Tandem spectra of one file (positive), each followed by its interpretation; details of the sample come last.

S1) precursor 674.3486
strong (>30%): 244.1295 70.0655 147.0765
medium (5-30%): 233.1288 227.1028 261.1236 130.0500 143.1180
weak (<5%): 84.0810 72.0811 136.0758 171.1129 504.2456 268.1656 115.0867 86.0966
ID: [M+H]+ of C32H47N7O9; a weak lead is CC(N)C(=O)NC(C(=O)N1CCCC1C(=O)NC(Cc1ccc(O)cc1)C(=O)N1CCCC1C(=O)NC(CCC(N)=O)C(=O)O)C(C)C or something close to it. (p = 0.52). Retention time: 69 s.
Fragment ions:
70.0655: C4H8N+
130.0500: C5H8NO3+
143.1180: C7H15N2O+
147.0765: C5H11N2O3+
227.1028: C10H15N2O4+
233.1288: C13H17N2O2+
244.1295: C10H18N3O4+
261.1236: C14H17N2O3+
Chance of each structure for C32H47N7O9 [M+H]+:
0.34 CC(N)C(=O)NC(C(=O)N1CCCC1C(=O)NC(Cc1ccc(O)cc1)C(=O)N1CCCC1C(=O)NC(CCC(N)=O)C(=O)O)C(C)C
0.66 other

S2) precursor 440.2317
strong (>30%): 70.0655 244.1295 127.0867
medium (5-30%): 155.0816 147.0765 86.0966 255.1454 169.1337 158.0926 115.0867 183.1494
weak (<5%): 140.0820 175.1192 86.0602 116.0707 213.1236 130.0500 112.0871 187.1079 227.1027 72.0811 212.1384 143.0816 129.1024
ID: Small ions: 169.1337 C9H17N2O+, 158.0926 C6H12N3O2+, 155.0816 C7H11N2O2+, 147.0765 C5H11N2O3+, 127.0867 C6H11N2O+, 115.0867 C5H11N2O+, 86.0966 C5H12N+, 70.0655 C4H8N+. Possible markers: 70.0655 (proline immonium). No confident formula. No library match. Retention time: 69 s.

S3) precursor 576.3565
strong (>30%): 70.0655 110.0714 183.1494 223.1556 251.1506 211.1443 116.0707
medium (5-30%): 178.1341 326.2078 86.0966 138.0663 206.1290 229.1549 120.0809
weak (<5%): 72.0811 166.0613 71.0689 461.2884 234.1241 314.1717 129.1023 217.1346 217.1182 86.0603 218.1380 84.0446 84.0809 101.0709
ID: Small ions: 138.0663 C6H8N3O+, 120.0809 C8H10N+, 116.0707 C5H10NO2+, 110.0714 C5H8N3+, 86.0966 C5H12N+, 70.0655 C4H8N+. Possible markers: 110.0714 (histidine immonium), 86.0966 (leucine or isoleucine immonium), 70.0655 (proline immonium). No confident formula. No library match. Retention time: 71 s.

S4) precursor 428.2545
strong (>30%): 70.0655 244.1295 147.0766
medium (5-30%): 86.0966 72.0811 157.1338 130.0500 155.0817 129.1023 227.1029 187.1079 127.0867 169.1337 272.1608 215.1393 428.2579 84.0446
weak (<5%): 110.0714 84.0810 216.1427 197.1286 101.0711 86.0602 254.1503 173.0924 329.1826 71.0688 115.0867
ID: Formula candidates: C24H34N3O4+ (score 0.79, explains 97%). The first would be C24H33N3O4 as [M+H]+. If C24H34N3O4+: fragment formulas: 272.1608 C12H22N3O4+, 244.1295 C10H18N3O4+, 227.1029 C10H15N2O4+, 215.1393 C10H19N2O3+, 187.1079 C8H15N2O3+, 169.1337 C9H17N2O+, 157.1338 C8H17N2O+, 155.0817 C7H11N2O2+, 147.0766 C5H11N2O3+, 130.0500 C5H8NO3+, 129.1023 C6H13N2O+, 127.0867 C6H11N2O+, 110.0714 C5H8N3+, 86.0966 C5H12N+, 84.0810 C5H10N+, 84.0446 C4H6NO+, 72.0811 C4H10N+, 70.0655 C4H8N+. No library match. Retention time: 71 s.

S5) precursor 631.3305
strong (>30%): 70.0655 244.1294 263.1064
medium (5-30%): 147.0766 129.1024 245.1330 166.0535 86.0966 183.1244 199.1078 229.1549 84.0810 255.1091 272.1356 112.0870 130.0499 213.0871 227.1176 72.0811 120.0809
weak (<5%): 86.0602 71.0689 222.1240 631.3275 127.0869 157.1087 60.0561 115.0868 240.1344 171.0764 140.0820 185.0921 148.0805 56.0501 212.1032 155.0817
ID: Ion formula probably C30H44N7O8+. What was isolated is the M+1 isotope of that ion. (p = 0.73). Retention time: 71 s.

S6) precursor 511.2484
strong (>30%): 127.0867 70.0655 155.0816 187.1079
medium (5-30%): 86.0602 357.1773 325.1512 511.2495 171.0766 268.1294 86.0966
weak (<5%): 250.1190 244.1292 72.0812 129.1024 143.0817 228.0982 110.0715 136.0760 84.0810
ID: Small ions: 171.0766 C7H11N2O3+, 155.0816 C7H11N2O2+, 127.0867 C6H11N2O+, 86.0966 C5H12N+, 86.0602 C4H8NO+, 70.0655 C4H8N+. Possible markers: 70.0655 (proline immonium). No confident formula. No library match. Retention time: 72 s.

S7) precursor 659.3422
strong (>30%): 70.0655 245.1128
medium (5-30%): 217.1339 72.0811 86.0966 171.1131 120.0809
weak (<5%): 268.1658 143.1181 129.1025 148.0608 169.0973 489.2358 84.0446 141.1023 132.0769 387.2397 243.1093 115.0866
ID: [M+H]+ of C32H46N6O9; probably CC(NC(=O)C(N)C(C)C)C(=O)N1CCCC1C(=O)NC(Cc1ccccc1)C(=O)N1CCCC1C(=O)NC(CCC(=O)O)C(=O)O or a near isomer. (p = 0.73). Retention time: 72 s.
Fragment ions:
70.0655: C4H8N+
72.0811: C4H10N+
86.0966: C5H12N+
120.0809: C8H10N+
171.1131: C8H15N2O2+
217.1339: C13H17N2O+
245.1128: C10H17N2O5+
268.1658: C13H22N3O3+
Chance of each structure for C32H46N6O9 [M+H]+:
0.73 CC(NC(=O)C(N)C(C)C)C(=O)N1CCCC1C(=O)NC(Cc1ccccc1)C(=O)N1CCCC1C(=O)NC(CCC(=O)O)C(=O)O
0.27 other

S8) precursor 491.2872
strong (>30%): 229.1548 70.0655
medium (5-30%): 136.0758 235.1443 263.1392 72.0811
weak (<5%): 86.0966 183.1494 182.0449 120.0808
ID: Ion formula probably C25H39N4O6+. (p = 0.89). Retention time: 73 s.
Fragment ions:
70.0655: C4H8N+
72.0811: C4H10N+
136.0758: C8H10NO+
229.1548: C11H21N2O3+
235.1443: C13H19N2O2+
263.1392: C14H19N2O3+

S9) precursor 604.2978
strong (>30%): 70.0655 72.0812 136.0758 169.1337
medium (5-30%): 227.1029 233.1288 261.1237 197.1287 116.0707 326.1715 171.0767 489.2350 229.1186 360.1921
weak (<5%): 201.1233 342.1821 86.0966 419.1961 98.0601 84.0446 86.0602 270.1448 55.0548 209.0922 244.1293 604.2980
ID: [M+H]+ of C29H41N5O9; a weak lead is beta-casochemotide-1, CC(C)C(NC(=O)C1CCCN1C(=O)C(N)Cc1ccc(O)cc1)C(=O)NC(CCC(=O)O)C(=O)N1CCCC1C(=O)O or something close to it. Class: Polypeptides. (p = 0.53). Retention time: 74 s.
Fragment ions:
70.0655: C4H8N+
72.0812: C4H10N+
116.0707: C5H10NO2+
136.0758: C8H10NO+
169.1337: C9H17N2O+
171.0767: C7H11N2O3+
197.1287: C10H17N2O2+
201.1233: C9H17N2O3+
227.1029: C10H15N2O4+
229.1186: C10H17N2O4+
233.1288: C13H17N2O2+
261.1237: C14H17N2O3+
326.1715: C15H24N3O5+
360.1921: C19H26N3O4+
489.2350: C24H33N4O7+
604.2980: precursor
Chance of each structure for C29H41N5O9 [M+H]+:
0.45 beta-casochemotide-1, CC(C)C(NC(=O)C1CCCN1C(=O)C(N)Cc1ccc(O)cc1)C(=O)NC(CCC(=O)O)C(=O)N1CCCC1C(=O)O
0.55 other

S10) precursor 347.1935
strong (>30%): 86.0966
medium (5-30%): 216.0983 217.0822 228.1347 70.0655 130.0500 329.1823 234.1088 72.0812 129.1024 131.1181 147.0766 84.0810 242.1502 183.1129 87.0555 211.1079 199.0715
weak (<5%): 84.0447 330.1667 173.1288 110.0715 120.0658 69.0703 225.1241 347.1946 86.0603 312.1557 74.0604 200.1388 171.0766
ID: [M+H]+ of C14H26N4O6; a weak lead is Ile-Gln-Ser, CCC(C)C(N)C(=O)NC(CCC(N)=O)C(=O)NC(CO)C(=O)O or something close to it. Class: Polypeptides. (p = 0.51). Retention time: 87 s.
Fragment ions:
70.0655: C4H8N+
72.0812: C4H10N+
84.0447: C4H6NO+
84.0810: C5H10N+
86.0966: C5H12N+
87.0555: C3H7N2O+
129.1024: C6H13N2O+
130.0500: C5H8NO3+
131.1181: C6H15N2O+
147.0766: C5H11N2O3+
183.1129: C9H15N2O2+
199.0715: C8H11N2O4+
211.1079: C10H15N2O3+
216.0983: C8H14N3O4+
217.0822: C8H13N2O5+
228.1347: C10H18N3O3+
234.1088: C8H16N3O5+
242.1502: C11H20N3O3+
329.1823: C14H25N4O5+ (loss of H2O)
330.1667: C14H24N3O6+ (loss of NH3)
347.1946: precursor
Chance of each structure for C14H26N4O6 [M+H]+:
0.20 Ile-Gln-Ser, CCC(C)C(N)C(=O)NC(CCC(N)=O)C(=O)NC(CO)C(=O)O
0.12 Leu-Gln-Ser, CC(C)CC(N)C(=O)NC(CCC(N)=O)C(=O)NC(CO)C(=O)O
0.68 other

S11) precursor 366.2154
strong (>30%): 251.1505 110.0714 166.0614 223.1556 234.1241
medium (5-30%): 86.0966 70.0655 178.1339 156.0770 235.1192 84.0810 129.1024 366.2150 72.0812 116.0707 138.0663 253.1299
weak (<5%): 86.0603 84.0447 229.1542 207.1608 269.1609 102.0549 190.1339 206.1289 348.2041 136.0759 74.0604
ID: [M+H]+ of C17H27N5O4; a weak lead is CC(C)CC(N)C(=O)NC(Cc1cnc[nH]1)C(=O)N1CCCC1C(=O)O or something close to it. (p = 0.53). Retention time: 87 s.
Fragment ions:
70.0655: C4H8N+
72.0812: C4H10N+
84.0447: C4H6NO+
84.0810: C5H10N+
86.0603: C4H8NO+
86.0966: C5H12N+
110.0714: C5H8N3+
116.0707: C5H10NO2+
129.1024: C6H13N2O+
138.0663: C6H8N3O+
156.0770: C6H10N3O2+
166.0614: C7H8N3O2+
178.1339: C10H16N3+
223.1556: C11H19N4O+
234.1241: C12H16N3O2+
235.1192: C11H15N4O2+
251.1505: C12H19N4O2+
253.1299: C11H17N4O3+
366.2150: precursor
Chance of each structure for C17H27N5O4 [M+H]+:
0.39 CC(C)CC(N)C(=O)NC(Cc1cnc[nH]1)C(=O)N1CCCC1C(=O)O
0.17 CCC(C)C(N)C(=O)NC(Cc1cnc[nH]1)C(=O)N1CCCC1C(=O)O
0.44 other

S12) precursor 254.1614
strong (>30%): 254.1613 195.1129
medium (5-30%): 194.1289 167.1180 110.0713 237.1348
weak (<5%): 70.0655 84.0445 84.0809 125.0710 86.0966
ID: [M+H]+ of C11H19N5O2; a weak lead is Verpacamide A, NC(N)=NCCCC1NC(=O)C2CCCN2C1=O or something close to it. (p = 0.60). Retention time: 88 s.
Fragment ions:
70.0655: C4H8N+
84.0445: C4H6NO+
84.0809: C5H10N+
110.0713: C5H8N3+
167.1180: C9H15N2O+ (loss of C2H5N3O)
194.1289: C10H16N3O+ (loss of CH4N2O)
195.1129: C10H15N2O2+ (loss of CH5N3)
237.1348: C11H17N4O2+ (loss of NH3)
254.1613: precursor
Chance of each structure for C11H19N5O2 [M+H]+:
0.60 Verpacamide A, NC(N)=NCCCC1NC(=O)C2CCCN2C1=O
0.40 other

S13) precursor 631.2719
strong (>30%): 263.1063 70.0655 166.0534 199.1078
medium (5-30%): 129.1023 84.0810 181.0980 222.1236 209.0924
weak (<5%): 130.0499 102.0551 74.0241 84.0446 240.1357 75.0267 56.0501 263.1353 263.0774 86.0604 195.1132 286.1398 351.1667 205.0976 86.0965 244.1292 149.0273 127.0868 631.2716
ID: Small ions: 129.1023 C6H13N2O+, 84.0810 C5H10N+, 70.0655 C4H8N+. Possible markers: 70.0655 (proline immonium). No confident formula. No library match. Retention time: 88 s.

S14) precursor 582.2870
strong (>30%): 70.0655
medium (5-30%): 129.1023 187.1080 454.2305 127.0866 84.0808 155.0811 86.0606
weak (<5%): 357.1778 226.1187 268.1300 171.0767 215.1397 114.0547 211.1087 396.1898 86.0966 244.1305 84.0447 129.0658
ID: Ion formula probably C25H40N7O9+. (p = 0.61). Retention time: 92 s.
Fragment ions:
70.0655: C4H8N+
84.0808: C5H10N+
86.0606: C4H8NO+
127.0866: C6H11N2O+
129.1023: C6H13N2O+
155.0811: C7H11N2O2+
187.1080: C8H15N2O3+
226.1187: C10H16N3O3+
357.1778: C15H25N4O6+
454.2305: C20H32N5O7+

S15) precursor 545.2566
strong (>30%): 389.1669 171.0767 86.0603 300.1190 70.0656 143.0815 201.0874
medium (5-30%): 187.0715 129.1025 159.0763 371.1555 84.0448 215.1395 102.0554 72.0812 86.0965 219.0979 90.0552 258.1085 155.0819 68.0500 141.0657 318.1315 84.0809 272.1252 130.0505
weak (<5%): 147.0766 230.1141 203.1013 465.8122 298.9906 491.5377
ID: Ion formula probably C22H37N6O10+. This ion alone may not settle the call. (p = 0.65). Retention time: 95 s.
Fragment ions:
68.0500: C4H6N+
70.0656: C4H8N+
72.0812: C4H10N+
84.0448: C4H6NO+
84.0809: C5H10N+
86.0603: C4H8NO+
86.0965: C5H12N+
90.0552: C3H8NO2+
102.0554: C4H8NO2+
129.1025: C6H13N2O+
130.0505: C5H8NO3+
141.0657: C6H9N2O2+
143.0815: C6H11N2O2+
147.0766: C5H11N2O3+
155.0819: C7H11N2O2+
159.0763: C6H11N2O3+
171.0767: C7H11N2O3+
187.0715: C7H11N2O4+
201.0874: C8H13N2O4+
215.1395: C10H19N2O3+
219.0979: C8H15N2O5+
230.1141: C9H16N3O4+
258.1085: C10H16N3O5+
272.1252: C11H18N3O5+
300.1190: C12H18N3O6+
371.1555: C15H23N4O7+
389.1669: C15H25N4O8+

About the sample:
Source given for the study: 818|Bacteroides thetaiotaomicron
Acquired on: Q Exactive
Run details: treatment: Onions extract; time: 72 h; extract: C18 SPE, methanol-water (1:1); medium: PSB; method: C18 reverse phase, positive mode, Q Exactive
Title: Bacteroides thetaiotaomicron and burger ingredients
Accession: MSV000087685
